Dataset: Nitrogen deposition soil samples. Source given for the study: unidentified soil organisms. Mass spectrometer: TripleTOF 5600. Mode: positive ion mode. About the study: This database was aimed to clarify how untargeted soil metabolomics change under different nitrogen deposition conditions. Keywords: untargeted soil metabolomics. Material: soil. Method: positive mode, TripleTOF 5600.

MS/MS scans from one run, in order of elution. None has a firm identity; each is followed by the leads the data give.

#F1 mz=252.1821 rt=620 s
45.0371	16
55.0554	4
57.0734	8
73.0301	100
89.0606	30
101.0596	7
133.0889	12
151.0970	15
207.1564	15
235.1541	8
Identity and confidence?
Ion formula C11H26NO5+; adduct and structure open. Some main peaks are unassigned, so the spectrum may be mixed.

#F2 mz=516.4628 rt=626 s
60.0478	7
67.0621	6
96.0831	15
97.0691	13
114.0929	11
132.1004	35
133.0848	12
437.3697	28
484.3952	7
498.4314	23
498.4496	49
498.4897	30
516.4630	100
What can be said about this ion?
Ion formula probably C30H62NO5+.
Assigned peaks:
132.1004 C6H14NO2+
498.4496 C30H60NO4+ (loss of H2O)
516.4630 C30H62NO5+ (precursor)

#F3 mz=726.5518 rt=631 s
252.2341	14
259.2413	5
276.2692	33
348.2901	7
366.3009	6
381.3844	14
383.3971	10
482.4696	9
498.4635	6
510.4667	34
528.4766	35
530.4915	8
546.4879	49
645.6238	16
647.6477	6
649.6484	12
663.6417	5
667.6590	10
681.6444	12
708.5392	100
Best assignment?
Ion C41H76NO9+, likely [M+H]+ of C41H75NO9; structure open.
Assigned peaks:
252.2341 C16H30NO+
259.2413 C19H31+
276.2692 C19H34N+
348.2901 C22H38NO2+
366.3009 C22H40NO3+
482.4696 C34H60N+
528.4766 C35H62NO2+
530.4915 C35H64NO2+
546.4879 C35H64NO3+
708.5392 C41H74NO8+ (loss of H2O)
